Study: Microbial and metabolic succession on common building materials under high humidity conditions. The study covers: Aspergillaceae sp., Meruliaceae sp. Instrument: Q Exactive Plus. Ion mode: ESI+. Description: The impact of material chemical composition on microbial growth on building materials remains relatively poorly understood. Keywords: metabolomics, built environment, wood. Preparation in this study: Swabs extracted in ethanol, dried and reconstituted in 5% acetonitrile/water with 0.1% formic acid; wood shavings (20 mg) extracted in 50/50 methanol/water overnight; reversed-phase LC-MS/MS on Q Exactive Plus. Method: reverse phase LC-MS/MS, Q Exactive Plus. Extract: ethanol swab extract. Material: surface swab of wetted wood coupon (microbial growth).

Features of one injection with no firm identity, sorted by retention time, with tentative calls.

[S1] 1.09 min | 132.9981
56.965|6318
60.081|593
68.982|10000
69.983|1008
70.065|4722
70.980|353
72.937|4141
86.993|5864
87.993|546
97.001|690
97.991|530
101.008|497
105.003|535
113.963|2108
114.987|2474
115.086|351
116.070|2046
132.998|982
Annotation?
Probably not a sample metabolite as such: magnesium adduct ion, MgC2H5O5+. (p = 0.55)

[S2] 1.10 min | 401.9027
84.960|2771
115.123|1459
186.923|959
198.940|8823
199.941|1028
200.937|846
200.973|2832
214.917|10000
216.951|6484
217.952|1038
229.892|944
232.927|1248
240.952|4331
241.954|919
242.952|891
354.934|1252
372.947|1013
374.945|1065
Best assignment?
Reads as inorganic or metal-containing ion. (p = 0.80)

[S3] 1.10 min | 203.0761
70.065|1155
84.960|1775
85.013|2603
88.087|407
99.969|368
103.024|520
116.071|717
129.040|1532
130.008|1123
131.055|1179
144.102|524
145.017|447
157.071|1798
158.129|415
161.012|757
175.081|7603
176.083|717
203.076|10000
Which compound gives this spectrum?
Losses from the precursor: CO to 175.081, CH2O2 to 157.071. Low-mass fragments fit 88.087 C3H10N3+.

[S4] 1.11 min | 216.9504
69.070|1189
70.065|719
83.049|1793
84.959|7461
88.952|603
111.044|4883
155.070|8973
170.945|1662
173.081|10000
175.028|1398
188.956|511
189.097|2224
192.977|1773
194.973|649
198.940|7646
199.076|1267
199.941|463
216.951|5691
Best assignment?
Losses from the precursor: H2O to 198.940, CH2O2 to 170.945.

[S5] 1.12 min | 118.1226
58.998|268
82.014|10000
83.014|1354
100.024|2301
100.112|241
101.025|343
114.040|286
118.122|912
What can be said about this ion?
Ion formula C6H16NO+; adduct and structure open. Some main peaks are unassigned, so the spectrum may be mixed.

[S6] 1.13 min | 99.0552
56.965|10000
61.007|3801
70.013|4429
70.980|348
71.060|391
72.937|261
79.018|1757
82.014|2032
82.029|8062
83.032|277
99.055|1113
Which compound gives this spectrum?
C4H7N2O+; most likely C4H6N2O as [M+H]+. No structure assigned. Some main peaks are unassigned, so the spectrum may be mixed.

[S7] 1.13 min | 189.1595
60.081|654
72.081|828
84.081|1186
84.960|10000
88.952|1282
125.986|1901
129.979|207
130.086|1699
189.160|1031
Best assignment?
Ion formula C9H21N2O2+; adduct and structure open. Some main peaks are unassigned, so the spectrum may be mixed.

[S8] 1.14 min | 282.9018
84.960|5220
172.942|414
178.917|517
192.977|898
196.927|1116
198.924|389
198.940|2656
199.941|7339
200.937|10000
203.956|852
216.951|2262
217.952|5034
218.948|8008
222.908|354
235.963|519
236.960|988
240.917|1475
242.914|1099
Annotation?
Reads as inorganic or metal-containing ion. (p = 0.80)

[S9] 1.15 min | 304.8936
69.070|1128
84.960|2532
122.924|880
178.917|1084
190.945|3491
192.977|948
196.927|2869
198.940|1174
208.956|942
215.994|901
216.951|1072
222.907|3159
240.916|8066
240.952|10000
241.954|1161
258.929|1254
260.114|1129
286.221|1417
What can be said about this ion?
Reads as inorganic or metal-containing ion. This scan alone may not settle the call. (p = 0.78)

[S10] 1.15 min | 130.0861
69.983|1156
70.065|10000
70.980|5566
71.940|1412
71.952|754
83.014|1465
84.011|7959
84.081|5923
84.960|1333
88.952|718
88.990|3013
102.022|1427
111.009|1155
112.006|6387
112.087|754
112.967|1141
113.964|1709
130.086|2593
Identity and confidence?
Ion formula C6H12NO2+; adduct and structure open. Possibly formed in the source. Some main peaks are unassigned, so the spectrum may be mixed.

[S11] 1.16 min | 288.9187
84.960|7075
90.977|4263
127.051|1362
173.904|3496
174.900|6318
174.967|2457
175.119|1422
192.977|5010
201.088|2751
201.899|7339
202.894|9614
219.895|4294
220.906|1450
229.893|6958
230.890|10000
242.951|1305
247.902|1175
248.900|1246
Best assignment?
Reads as inorganic or metal-containing ion. (p = 0.80)

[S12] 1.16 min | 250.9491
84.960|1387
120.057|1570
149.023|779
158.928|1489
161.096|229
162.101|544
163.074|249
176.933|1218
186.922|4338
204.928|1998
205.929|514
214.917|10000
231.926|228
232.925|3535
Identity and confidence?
Reads as inorganic or metal-containing ion. (p = 0.80)

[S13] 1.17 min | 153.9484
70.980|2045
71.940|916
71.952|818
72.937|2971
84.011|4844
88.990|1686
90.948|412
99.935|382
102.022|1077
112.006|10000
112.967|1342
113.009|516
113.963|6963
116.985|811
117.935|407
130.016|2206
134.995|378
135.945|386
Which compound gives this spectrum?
Reads as inorganic or metal-containing ion. This scan alone may not settle the call. (p = 0.78)

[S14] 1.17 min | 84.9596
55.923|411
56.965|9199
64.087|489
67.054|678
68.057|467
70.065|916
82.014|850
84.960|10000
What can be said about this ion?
Losses from the precursor: CO to 56.965.

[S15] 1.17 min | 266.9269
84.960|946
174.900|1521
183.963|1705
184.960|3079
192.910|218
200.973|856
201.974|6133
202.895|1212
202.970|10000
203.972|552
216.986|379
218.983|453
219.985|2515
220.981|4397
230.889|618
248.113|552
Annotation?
Reads as inorganic or metal-containing ion. (p = 0.80)

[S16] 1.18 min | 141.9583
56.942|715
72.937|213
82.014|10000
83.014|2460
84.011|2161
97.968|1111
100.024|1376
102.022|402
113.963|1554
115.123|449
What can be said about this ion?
Probably not a sample metabolite as such: iron adduct ion, FeC3H4NO2+. This scan alone may not settle the call. (p = 0.89)

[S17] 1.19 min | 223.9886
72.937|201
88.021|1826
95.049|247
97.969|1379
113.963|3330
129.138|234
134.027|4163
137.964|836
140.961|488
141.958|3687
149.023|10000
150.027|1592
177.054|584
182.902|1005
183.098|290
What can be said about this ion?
Reads as inorganic or metal-containing ion. (p = 0.80)

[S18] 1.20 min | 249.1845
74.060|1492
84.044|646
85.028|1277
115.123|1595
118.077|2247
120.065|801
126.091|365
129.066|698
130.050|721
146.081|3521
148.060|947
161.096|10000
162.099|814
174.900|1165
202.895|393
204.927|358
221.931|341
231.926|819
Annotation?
Ion formula probably C16H25O2+. (p = 0.83).
Fragment ions: 85.028 C4H5O2+ (C12H20 lost); 118.077 C9H10+•; 161.096 C11H13O+ (C5H12O lost)

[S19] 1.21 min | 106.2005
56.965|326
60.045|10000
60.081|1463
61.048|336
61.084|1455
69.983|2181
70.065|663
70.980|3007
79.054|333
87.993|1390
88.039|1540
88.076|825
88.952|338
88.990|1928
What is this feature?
Unknown.

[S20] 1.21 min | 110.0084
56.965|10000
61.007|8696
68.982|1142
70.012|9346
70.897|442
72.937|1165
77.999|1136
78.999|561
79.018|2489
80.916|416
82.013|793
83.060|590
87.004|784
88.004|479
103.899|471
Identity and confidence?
No annotation.

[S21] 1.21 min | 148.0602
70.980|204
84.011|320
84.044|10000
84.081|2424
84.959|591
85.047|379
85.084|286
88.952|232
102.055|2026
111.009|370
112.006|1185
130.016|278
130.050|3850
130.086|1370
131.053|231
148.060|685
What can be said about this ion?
[M+H]+ of C5H9NO4, probably glutamic acid, NC(CCC(=O)O)C(=O)O. Class: Carboxylic acids and derivatives. (p = 0.90).
Fragment ions: 84.044 C4H6NO+ (CH2O2 + H2O lost); 102.055 C4H8NO2+ (CH2O2 lost); 130.050 C5H8NO3+ (H2O lost); 148.060 C5H10NO4+ precursor
Possible structures for C5H9NO4 [M+H]+ (probability): glutamic acid, NC(CCC(=O)O)C(=O)O, p=0.90; not listed, p=0.10

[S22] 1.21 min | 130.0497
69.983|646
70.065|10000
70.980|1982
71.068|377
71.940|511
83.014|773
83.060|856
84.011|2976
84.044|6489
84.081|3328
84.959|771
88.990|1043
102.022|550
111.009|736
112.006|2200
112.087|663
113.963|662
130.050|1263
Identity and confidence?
C5H8NO3+; most likely C5H7NO3 as [M+H]+. No structure assigned. (p = 0.78).
Fragment ions: 84.044 C4H6NO+ (CH2O2 lost); 130.050 C5H8NO3+ precursor

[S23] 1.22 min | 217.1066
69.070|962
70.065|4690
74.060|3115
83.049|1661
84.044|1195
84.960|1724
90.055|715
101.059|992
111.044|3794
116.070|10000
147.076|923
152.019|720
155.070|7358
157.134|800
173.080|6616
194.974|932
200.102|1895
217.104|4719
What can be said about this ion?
Low-mass fragments fit 155.070 C8H11O3+, 147.076 C5H11N2O3+, 111.044 C6H7O2+, 101.059 C5H9O2+, 84.044 C4H6NO+, 83.049 C5H7O+, 74.060 C3H8NO+, 70.065 C4H8N+, 69.070 C5H9+.

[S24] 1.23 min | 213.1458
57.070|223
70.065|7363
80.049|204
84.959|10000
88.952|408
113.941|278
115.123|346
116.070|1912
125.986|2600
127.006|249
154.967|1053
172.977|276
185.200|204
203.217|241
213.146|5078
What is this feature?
Reads as inorganic or metal-containing ion. This scan alone may not settle the call. (p = 0.78)

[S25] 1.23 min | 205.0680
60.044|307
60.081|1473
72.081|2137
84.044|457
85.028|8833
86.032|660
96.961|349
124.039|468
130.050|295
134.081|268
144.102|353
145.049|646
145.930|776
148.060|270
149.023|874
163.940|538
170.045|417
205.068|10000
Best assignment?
[M+Na]+ of C6H14O6; probably Mannitol, OCC(O)C(O)C(O)C(O)CO or a near isomer. (p = 0.72).
Fragment ions: 85.028 C4H5O2+ (C2H9NaO4 lost); 145.049 C6H9O4+ (H5NaO2 lost); 205.068 C6H14NaO6+ precursor
Possible structures for C6H14O6 [M+Na]+ (probability): Mannitol, OCC(O)C(O)C(O)C(O)CO, p=0.47; 2-(hydroxymethyl)pentane-1,2,3,4,5-pentol, OCC(O)C(O)C(O)(CO)CO, p=0.04; 1,2,3-tris(methylperoxy)propane, COOCC(COOC)OOC, p=0.03; not listed, p=0.46
